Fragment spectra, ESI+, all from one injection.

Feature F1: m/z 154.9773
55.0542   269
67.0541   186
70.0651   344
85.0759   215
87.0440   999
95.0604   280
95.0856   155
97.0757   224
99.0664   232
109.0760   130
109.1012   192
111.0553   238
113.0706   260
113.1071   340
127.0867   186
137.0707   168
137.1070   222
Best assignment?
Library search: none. No formula scored well. Retention 5.1 min. CE 35.

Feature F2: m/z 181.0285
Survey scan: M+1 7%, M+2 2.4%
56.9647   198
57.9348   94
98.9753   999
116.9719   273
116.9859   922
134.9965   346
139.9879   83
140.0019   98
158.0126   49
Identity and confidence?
Likely inorganic or metal-containing ion. Retention 5.0 min. CE 35.

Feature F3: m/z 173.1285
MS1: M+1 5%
56.0495   41 = C3H6N+
62.9843   41
70.0650   101 = C4H8N+
72.9955   36
84.0807   61 = C5H10N+
85.9089   37
86.0602   42 = C4H8NO+
87.0440   535 = C4H7O2+
87.0917   59 = C4H11N2+
88.0757   152 = C4H10NO+
112.0757   183 = C6H10NO+
113.1073   274 = C6H13N2+
127.0866   53 = C6H11N2O+
130.0863   398 = C6H12NO2+
131.1180   512 = C6H15N2O+
145.1339   64 = C7H17N2O+
173.1287   999 = C8H17N2O2+ precursor
What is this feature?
[M+H]+ of C8H16N2O2; a weak lead is 1-[4-(2-hydroxyethyl)piperazin-1-yl]ethanone, CC(=O)N1CCN(CCO)CC1 or something close to it. Retention 5.1 min. CE 35.
Structure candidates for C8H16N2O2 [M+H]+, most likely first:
  1-[4-(2-hydroxyethyl)piperazin-1-yl]ethanone, CC(=O)N1CCN(CCO)CC1 40%
  2-piperazin-1-ylethyl acetate, CC(=O)OCCN1CCNCC1 11%
  something else 49%

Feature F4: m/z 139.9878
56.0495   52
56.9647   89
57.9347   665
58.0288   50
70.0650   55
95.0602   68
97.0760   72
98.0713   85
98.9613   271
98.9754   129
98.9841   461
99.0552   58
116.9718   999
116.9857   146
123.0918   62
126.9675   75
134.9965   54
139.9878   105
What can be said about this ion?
Likely inorganic or metal-containing ion. The spectrum may be mixed. Retention 5.0 min. CE 35.

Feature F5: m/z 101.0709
56.0494   208 = C3H6N+
57.0698   207
58.0651   332 = C3H8N+
59.0603   600 = C2H7N2+
60.0444   138 = C2H6NO+
73.0761   55 = C3H9N2+
74.0965   35
83.0604   121 = C4H7N2+
84.0443   200 = C4H6NO+
84.0806   154
99.0917   111
101.0710   999 = C4H9N2O+ precursor
What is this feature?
Likely formula C4H8N2O ([M+H]+, ion C4H9N2O+). A better scan would help confirm this. The spectrum may be mixed. Retention 5.0 min. CE 35.

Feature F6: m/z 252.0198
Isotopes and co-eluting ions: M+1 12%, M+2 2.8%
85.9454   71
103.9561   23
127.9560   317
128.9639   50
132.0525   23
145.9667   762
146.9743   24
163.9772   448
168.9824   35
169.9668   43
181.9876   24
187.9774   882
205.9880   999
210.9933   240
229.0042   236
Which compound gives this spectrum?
Likely inorganic or metal-containing ion. Retention 5.0 min. CE 35.

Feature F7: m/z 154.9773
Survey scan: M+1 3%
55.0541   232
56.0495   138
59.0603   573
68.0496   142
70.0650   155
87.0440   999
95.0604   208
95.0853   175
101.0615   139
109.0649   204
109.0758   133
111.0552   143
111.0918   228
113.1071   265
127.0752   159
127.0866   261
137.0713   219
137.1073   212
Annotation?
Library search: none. No formula scored well. Retention 4.9 min. CE 35.

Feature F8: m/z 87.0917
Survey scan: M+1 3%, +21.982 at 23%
59.0603   91 = C2H7N2+
60.0443   34
69.0698   23
70.0072   18
70.0650   74 = C4H8N+
77.9692   17
85.0758   21
87.0916   999 = C4H11N2+ precursor
What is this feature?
Likely formula C4H10N2 ([M+H]+, ion C4H11N2+). Retention 5.1 min. CE 35.
Structure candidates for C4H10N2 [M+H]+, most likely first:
  Piperazine, C1CNCCN1 22%
  2-methylazetidin-2-amine, CC1(N)CCN1 5%
  pyrrolidin-3-amine, NC1CCNC1 4%
  something else 69%

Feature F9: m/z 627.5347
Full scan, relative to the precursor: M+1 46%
79.0540   517 = C6H7+
81.0697   784 = C6H9+
83.0853   310 = C6H11+
85.1011   300 = C6H13+
91.0541   626 = C7H7+
93.0697   703 = C7H9+
95.0853   999 = C7H11+
97.1009   266 = C7H13+
105.0697   257 = C8H9+
107.0854   443 = C8H11+
109.1010   554 = C8H13+
119.0855   316 = C9H11+
121.1011   463 = C9H13+
131.0855   279 = C10H11+
133.1011   213 = C10H13+
341.3054   887 = C21H41O3+
342.3085   800
343.3119   464
Annotation?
Best ion formula, uncertain: C41H71O4+. Retention 4.9 min. CE 35.

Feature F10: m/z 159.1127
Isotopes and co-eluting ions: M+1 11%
56.0494   22
58.0651   32
70.0650   101 = C4H8N+
84.0807   36
87.0916   24
88.0757   153 = C4H10NO+
98.0600   41 = C5H8NO+
113.1073   51 = C6H13N2+
116.0706   22
129.1023   21
131.1179   999 = C6H15N2O+
159.1129   265 = C7H15N2O2+ precursor
Best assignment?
[M+H]+ of C7H14N2O2, probably 4-(2-hydroxyethyl)piperazine-1-carbaldehyde, O=CN1CCN(CCO)CC1. Likely class: Diazinanes. Retention 5.0 min. CE 35.
Structure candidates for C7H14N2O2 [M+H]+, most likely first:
  4-(2-hydroxyethyl)piperazine-1-carbaldehyde, O=CN1CCN(CCO)CC1 74%
  1-(2-hydroxyethyl)-3-methylpiperazin-2-one, CC1NCCN(CCO)C1=O 3%
  something else 23%

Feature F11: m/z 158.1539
57.0698   72 = C4H9+
58.0651   478 = C3H8N+
67.0542   23 = C5H7+
70.0651   13
81.0698   38 = C6H9+
85.0648   102 = C5H9O+
95.0855   28 = C7H11+
102.0914   61 = C5H12NO+
111.0954   13
123.1169   82 = C9H15+
158.1541   999 = C9H20NO+ precursor
What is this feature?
[M+H]+ of C9H19NO; a weak lead is 2,2,6,6-Tetramethyl-4-piperidinol, CC1(C)CC(O)CC(C)(C)N1 or something close to it. The spectrum may be mixed. Retention 5.0 min. CE 35.
Structure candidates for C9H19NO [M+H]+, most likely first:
  2,2,6,6-Tetramethyl-4-piperidinol, CC1(C)CC(O)CC(C)(C)N1 45%
  something else 55%

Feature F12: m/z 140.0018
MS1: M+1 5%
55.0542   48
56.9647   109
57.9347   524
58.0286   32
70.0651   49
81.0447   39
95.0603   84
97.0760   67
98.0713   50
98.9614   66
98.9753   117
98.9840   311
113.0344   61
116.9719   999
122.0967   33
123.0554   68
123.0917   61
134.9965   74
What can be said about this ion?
Likely inorganic or metal-containing ion. Retention 5.1 min. CE 35.

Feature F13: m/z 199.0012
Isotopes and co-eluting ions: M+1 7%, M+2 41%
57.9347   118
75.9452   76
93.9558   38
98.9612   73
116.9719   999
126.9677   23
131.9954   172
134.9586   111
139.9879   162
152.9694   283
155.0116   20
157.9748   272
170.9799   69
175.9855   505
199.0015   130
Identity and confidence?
Likely inorganic or metal-containing ion. Retention 5.1 min. CE 35.

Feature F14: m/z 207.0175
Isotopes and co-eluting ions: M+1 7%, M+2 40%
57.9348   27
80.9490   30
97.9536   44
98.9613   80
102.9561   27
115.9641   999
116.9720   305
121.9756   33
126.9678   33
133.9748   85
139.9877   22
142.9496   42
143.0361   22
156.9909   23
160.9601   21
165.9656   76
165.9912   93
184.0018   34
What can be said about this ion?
Likely inorganic or metal-containing ion. Retention 5.1 min. CE 35.

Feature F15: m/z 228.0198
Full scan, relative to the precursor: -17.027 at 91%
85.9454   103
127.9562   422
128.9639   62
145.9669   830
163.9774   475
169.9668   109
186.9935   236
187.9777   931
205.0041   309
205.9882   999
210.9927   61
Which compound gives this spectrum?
Likely inorganic or metal-containing ion. Retention 4.9 min. CE 35.

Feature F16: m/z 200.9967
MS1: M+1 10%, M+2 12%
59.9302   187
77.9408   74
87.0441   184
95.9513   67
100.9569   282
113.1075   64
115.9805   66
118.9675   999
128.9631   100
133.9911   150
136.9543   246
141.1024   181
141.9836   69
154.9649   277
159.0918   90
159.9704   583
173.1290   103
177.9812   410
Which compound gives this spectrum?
Likely inorganic or metal-containing ion. Retention 5.0 min. CE 35.

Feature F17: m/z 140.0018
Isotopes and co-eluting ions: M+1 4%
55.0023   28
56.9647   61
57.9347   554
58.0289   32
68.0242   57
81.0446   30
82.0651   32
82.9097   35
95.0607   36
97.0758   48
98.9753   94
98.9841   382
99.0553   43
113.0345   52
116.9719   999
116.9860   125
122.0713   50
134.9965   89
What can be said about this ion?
Likely inorganic or metal-containing ion. Retention 5.0 min. CE 35.

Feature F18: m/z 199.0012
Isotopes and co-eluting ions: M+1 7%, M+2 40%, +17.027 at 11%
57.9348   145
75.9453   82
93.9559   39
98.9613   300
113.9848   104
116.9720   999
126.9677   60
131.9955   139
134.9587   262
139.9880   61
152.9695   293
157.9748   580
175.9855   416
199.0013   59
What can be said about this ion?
Likely inorganic or metal-containing ion. Retention 4.9 min. CE 35.

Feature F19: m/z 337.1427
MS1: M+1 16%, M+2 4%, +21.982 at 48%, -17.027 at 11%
81.0700   24
83.0855   22
96.9952   102 = CH5O3S+
108.8837   22
109.0649   34
126.0914   26
137.0596   71 = C8H9O2+
154.0865   737 = C8H12NO2+
182.0815   999 = C9H12NO3+
260.0586   24
273.9498   20
302.1057   67 = C13H20NO5S+
303.0907   28
335.3191   22
What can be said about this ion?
Best ion formula, uncertain: C13H25N2O6S+. Retention 5.1 min. CE 35.

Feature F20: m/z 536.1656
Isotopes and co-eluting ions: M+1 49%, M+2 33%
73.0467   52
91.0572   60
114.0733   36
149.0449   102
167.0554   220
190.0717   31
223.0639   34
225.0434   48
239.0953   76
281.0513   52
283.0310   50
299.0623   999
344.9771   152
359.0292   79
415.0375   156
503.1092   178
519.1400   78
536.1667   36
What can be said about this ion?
Likely siloxane background ion. Retention 4.9 min. CE 35.

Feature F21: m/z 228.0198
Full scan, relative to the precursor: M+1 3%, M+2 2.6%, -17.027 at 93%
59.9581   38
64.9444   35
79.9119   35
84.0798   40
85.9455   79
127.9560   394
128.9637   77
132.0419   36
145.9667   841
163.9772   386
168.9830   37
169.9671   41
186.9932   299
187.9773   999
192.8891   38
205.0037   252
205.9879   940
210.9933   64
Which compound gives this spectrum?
Likely inorganic or metal-containing ion. Retention 5.0 min. CE 35.

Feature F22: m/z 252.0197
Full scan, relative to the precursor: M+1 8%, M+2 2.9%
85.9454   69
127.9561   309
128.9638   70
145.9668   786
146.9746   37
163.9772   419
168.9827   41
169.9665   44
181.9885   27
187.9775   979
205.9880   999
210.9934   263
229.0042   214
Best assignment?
Likely inorganic or metal-containing ion. Retention 5.0 min. CE 35.

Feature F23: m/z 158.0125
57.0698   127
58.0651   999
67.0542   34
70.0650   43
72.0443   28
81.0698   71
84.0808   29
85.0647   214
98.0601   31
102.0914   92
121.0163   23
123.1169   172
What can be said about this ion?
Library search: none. No formula scored well. The spectrum may be mixed. Retention 5.0 min. CE 35.

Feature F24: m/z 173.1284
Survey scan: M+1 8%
56.0494   75 = C3H6N+
70.0651   88 = C4H8N+
84.0807   78 = C5H10N+
86.0601   92 = C4H8NO+
87.0441   636 = C4H7O2+
87.0916   55 = C4H11N2+
88.0756   150 = C4H10NO+
112.0756   228 = C6H10NO+
113.1073   277 = C6H13N2+
125.8464   44
127.0866   90 = C6H11N2O+
130.0863   335 = C6H12NO2+
131.1179   497 = C6H15N2O+
135.8423   37
145.1335   44 = C7H17N2O+
155.0820   42
173.1286   999 = C8H17N2O2+ precursor
Which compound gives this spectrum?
[M+H]+ of C8H16N2O2; a weak lead is 1-[4-(2-hydroxyethyl)piperazin-1-yl]ethanone, CC(=O)N1CCN(CCO)CC1 or something close to it. Retention 5.0 min. CE 35.
Structure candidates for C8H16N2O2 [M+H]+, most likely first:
  1-[4-(2-hydroxyethyl)piperazin-1-yl]ethanone, CC(=O)N1CCN(CCO)CC1 40%
  2-piperazin-1-ylethyl acetate, CC(=O)OCCN1CCNCC1 11%
  something else 49%

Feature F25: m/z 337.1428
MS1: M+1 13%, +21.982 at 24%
90.0396   28
96.9950   127 = CH5O3S+
102.8799   29
109.0647   36
130.8427   32
137.0600   49 = C8H9O2+
154.0864   668 = C8H12NO2+
171.0165   32
182.0815   999 = C9H12NO3+
275.8703   29
289.1982   31
302.1065   80 = C13H20NO5S+
Identity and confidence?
Best ion formula, uncertain: C13H25N2O6S+. Retention 5.0 min. CE 35.

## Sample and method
Organism or sample type: Homo sapiens
Acquired on: Thermo Orbitrap Fusion Lumos Tribrid
Run details: material: pre-infusion CD19 CAR-T cells; method: HILIC positive mode; clinical group: leukemia; sample source: CAR-T cells; outcome: Long term responders
Study: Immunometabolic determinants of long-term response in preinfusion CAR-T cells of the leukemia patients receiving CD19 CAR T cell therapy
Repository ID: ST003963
